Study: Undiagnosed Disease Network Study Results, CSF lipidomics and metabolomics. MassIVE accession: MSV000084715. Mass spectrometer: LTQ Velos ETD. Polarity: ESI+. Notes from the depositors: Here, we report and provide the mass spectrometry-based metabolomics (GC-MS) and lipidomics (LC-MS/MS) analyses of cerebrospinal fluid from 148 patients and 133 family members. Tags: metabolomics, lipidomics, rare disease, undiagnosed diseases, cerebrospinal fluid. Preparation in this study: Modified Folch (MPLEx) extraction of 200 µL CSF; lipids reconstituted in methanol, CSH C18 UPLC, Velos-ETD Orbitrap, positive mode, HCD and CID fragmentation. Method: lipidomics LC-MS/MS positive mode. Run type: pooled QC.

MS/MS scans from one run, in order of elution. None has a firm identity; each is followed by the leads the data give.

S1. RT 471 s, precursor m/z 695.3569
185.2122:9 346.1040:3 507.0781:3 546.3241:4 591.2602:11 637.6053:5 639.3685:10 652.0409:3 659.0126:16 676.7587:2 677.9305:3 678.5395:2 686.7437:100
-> Best ion formula, uncertain: C35H57N2O8P2+. Another ion of the same compound would help confirm this. Some main peaks are unassigned, so the spectrum may be mixed.

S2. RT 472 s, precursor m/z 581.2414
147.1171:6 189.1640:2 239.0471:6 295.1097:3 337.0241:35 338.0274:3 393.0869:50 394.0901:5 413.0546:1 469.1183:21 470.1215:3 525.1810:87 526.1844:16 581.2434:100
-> Neutral losses: C4H8 to 525.1810. By mass alone: 147.1171 C11H15+. Formula: undetermined. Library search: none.

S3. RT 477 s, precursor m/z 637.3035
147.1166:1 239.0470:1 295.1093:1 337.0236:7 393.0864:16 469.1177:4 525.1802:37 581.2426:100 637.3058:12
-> Best ion formula, uncertain: C33H51O8P2+. Another ion of the same compound would help confirm this. Estimated probability 0.67.
Peaks: 337.0236 C11H15O8P2+ | 393.0864 C15H23O8P2+ | 469.1177 C21H27O8P2+ | 525.1802 C25H35O8P2+ | 581.2426 C29H43O8P2+ (C4H8 lost) | 637.3058 C33H51O8P2+ precursor

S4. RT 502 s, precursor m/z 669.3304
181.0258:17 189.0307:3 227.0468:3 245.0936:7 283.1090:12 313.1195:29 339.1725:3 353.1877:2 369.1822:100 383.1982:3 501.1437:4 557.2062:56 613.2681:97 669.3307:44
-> Neutral losses: C4H8 to 613.2681. Candidate ion formulas, none certain: C34H55O9P2+ (100% of fragment height). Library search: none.

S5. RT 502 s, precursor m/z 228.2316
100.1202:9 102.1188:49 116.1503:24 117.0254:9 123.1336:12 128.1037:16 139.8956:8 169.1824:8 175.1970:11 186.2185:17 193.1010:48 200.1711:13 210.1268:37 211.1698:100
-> Best ion formula, uncertain: C14H30NO+. This scan alone may not settle the call. Some main peaks are unassigned, so the spectrum may be mixed.

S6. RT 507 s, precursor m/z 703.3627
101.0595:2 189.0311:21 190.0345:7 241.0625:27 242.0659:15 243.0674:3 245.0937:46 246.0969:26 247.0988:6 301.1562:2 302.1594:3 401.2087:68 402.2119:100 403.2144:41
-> Best ion formula, uncertain: C35H59O10P2+. What was isolated is the M+2 isotope of that ion.

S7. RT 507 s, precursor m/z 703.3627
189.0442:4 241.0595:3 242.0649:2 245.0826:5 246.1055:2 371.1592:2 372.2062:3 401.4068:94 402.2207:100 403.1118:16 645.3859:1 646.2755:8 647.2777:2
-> Best ion formula, uncertain: C35H59O10P2+. What was isolated is the M+2 isotope of that ion.

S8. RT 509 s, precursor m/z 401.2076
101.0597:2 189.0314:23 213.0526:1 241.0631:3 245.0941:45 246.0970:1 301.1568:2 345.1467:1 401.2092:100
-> Candidate ion formulas, none certain: C20H34O6P+ (96% of fragment height); C25H30NaO3+ (96% of fragment height). Top candidate: [M+H]+ of C20H33O6P. If C20H34O6P+: fragment formulas: 301.1568 C15H26O4P+, 245.0941 C11H18O4P+, 241.0631 C11H14O4P+, 189.0314 C7H10O4P+, 101.0597 C5H9O2+. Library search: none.

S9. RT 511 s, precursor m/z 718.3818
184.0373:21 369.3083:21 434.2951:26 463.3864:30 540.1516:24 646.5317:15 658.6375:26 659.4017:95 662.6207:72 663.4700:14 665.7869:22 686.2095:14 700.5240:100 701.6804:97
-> Best ion formula, uncertain: C35H62NO10P2+. Another ion of the same compound would help confirm this. Some main peaks are unassigned, so the spectrum may be mixed.

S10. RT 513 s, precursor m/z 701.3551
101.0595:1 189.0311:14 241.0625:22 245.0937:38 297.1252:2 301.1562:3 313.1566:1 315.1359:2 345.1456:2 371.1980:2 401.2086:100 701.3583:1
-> Best ion formula, uncertain: C35H59O10P2+. Estimated probability 0.75.
Peaks: 189.0311 C7H10O4P+ | 241.0625 C11H14O4P+ | 245.0937 C11H18O4P+ | 401.2086 C20H34O6P+ | 701.3583 C35H59O10P2+ precursor

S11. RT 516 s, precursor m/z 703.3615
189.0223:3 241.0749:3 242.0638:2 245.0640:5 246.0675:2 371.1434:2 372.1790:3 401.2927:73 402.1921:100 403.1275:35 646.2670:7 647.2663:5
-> Best ion formula, uncertain: C35H59O10P2+. What was isolated is the M+2 isotope of that ion. Estimated probability 0.51.

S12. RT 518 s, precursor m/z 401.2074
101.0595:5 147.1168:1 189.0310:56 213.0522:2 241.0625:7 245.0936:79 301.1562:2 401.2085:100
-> Candidate ion formulas, none certain: C20H34O6P+ (100% of fragment height). If C20H34O6P+: fragment formulas: 245.0936 C11H18O4P+, 241.0625 C11H14O4P+, 189.0310 C7H10O4P+, 101.0595 C5H9O2+. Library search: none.

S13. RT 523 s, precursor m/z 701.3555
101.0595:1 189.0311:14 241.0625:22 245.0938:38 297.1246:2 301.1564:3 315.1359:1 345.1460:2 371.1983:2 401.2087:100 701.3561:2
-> Best ion formula, uncertain: C35H59O10P2+. Estimated probability 0.75.
Peaks: 189.0311 C7H10O4P+ | 241.0625 C11H14O4P+ | 245.0938 C11H18O4P+ | 401.2087 C20H34O6P+ | 701.3561 C35H59O10P2+ precursor

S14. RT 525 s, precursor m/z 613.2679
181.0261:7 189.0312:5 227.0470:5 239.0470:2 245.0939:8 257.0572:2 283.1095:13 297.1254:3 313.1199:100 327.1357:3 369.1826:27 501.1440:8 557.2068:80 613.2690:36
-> Neutral losses: C4H8 to 557.2068. Candidate ion formulas, none certain: C30H47O9P2+ (100% of fragment height). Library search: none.

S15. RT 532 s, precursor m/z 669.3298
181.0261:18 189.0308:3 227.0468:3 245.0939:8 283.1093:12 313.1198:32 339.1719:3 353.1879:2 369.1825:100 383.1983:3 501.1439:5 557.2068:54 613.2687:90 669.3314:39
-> Neutral losses: C4H8 to 613.2687. Candidate ion formulas, none certain: C34H55O9P2+ (100% of fragment height). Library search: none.

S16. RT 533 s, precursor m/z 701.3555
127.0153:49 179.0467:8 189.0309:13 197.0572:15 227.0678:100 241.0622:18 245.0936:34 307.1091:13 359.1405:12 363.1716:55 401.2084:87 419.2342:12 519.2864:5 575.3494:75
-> Best ion formula, uncertain: C35H59O10P2+. Estimated probability 0.56.
Peaks: 127.0153 C2H8O4P+ | 179.0467 C6H12O4P+ | 189.0309 C7H10O4P+ | 197.0572 C6H14O5P+ | 227.0678 C7H16O6P+ | 241.0622 C11H14O4P+ | 245.0936 C11H18O4P+ | 307.1091 C16H20O4P+ | 359.1405 C20H24O4P+ | 363.1716 C20H28O4P+ | 401.2084 C20H34O6P+ | 419.2342 C24H36O4P+ | 575.3494 C33H52O6P+

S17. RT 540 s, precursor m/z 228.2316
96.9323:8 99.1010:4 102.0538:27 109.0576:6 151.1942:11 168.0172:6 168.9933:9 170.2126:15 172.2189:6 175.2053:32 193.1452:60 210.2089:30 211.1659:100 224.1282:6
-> Best ion formula, uncertain: C14H30NO+. This scan alone may not settle the call. Some main peaks are unassigned, so the spectrum may be mixed.

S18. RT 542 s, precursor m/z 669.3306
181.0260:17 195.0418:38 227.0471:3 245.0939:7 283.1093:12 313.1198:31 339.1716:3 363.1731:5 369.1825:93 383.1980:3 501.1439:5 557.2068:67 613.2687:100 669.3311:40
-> Neutral losses: C4H8 to 613.2687. Candidate ion formulas, none certain: C34H55O9P2+ (100% of fragment height). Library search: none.

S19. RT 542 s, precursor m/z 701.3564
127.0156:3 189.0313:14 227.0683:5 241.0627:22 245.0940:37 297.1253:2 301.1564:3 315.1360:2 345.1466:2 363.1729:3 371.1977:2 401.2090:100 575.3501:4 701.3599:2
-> Best ion formula, uncertain: C35H59O10P2+. Estimated probability 0.75.
Peaks: 189.0313 C7H10O4P+ | 227.0683 C7H16O6P+ | 241.0627 C11H14O4P+ | 245.0940 C11H18O4P+ | 401.2090 C20H34O6P+ | 575.3501 C33H52O6P+ | 701.3599 C35H59O10P2+ precursor

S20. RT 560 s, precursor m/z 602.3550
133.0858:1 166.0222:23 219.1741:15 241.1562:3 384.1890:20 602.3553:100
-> [M+Na]+ of C34H49N3O5, probably Cn1c(=O)n(Cc2cc(C(C)(C)C)c(O)c(C(C)(C)C)c2)c(=O)n(Cc2cc(C(C)(C)C)c(O)c(C(C)(C)C)c2)c1=O. Class: Benzene and substituted derivatives. Estimated probability 0.77.
Ranked candidates for C34H49N3O5 [M+Na]+: Cn1c(=O)n(Cc2cc(C(C)(C)C)c(O)c(C(C)(C)C)c2)c(=O)n(Cc2cc(C(C)(C)C)c(O)c(C(C)(C)C)c2)c1=O: 77% | not listed: 23%
Peaks: 166.0222 C4H5N3NaO3+ | 219.1741 C15H23O+ (*Cc1cc(C(C)(C)C)c(O)c(C(C)(C)C)c1) | 241.1562 C15H22NaO+ | 384.1890 C19H27N3NaO4+ | 602.3553 C34H49N3NaO5+ precursor

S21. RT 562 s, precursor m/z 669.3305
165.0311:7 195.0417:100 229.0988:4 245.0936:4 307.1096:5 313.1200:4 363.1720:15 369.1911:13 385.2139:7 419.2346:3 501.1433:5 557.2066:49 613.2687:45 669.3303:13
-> Neutral losses: C4H8 to 613.2687. Candidate ion formulas, none certain: C34H55O9P2+ (100% of fragment height). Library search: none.

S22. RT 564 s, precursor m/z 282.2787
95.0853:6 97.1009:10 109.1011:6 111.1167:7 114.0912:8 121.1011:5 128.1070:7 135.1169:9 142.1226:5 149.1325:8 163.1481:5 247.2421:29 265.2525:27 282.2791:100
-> A weak lead: FA 18:1 amide, C18H35NO, [M+H]+. Estimated probability 0.61.
Peaks: 95.0853 C7H11+ | 97.1009 C7H13+ | 109.1011 C8H13+ | 111.1167 C8H15+ | 114.0912 C6H12NO+ | 121.1011 C9H13+ | 128.1070 C7H14NO+ | 135.1169 C10H15+ | 142.1226 C8H16NO+ | 149.1325 C11H17+ | 247.2421 C18H31+ (H2O + NH3 lost) | 265.2525 C18H33O+ (NH3 lost) | 282.2791 C18H36NO+ precursor

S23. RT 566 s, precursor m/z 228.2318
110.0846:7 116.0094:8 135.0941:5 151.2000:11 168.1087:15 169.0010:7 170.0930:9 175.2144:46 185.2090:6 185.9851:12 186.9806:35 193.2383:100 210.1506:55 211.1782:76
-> Best ion formula, uncertain: C14H30NO+. This scan alone may not settle the call. Some main peaks are unassigned, so the spectrum may be mixed.

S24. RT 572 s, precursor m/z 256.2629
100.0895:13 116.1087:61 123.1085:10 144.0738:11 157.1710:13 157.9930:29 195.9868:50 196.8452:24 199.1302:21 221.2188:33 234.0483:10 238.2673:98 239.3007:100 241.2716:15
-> Best ion formula, uncertain: C16H34NO+. This scan alone may not settle the call.

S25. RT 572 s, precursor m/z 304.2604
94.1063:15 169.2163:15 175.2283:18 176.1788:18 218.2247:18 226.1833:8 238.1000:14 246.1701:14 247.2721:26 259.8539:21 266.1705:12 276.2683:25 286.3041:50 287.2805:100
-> Ion formula C18H35NNaO+; adduct and structure open. Another ion of the same compound would help confirm this.

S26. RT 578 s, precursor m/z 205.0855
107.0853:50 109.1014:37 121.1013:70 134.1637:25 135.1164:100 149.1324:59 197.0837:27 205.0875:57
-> Best ion formula, uncertain: C12H13O3+. This scan alone may not settle the call.

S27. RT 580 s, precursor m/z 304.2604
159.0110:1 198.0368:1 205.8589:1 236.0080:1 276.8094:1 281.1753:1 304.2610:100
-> Ion formula C18H35NNaO+; adduct and structure open. Another ion of the same compound would help confirm this.

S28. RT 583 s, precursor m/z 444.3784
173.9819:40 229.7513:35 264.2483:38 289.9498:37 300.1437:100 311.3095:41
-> Best ion formula, uncertain: C24H50N3O4+. This scan alone may not settle the call.

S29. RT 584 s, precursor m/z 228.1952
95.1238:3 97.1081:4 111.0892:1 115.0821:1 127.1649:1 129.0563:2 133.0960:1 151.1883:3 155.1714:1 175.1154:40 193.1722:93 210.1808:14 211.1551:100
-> Ion formula C13H26NO2+; adduct and structure open. This scan alone may not settle the call. Some main peaks are unassigned, so the spectrum may be mixed.
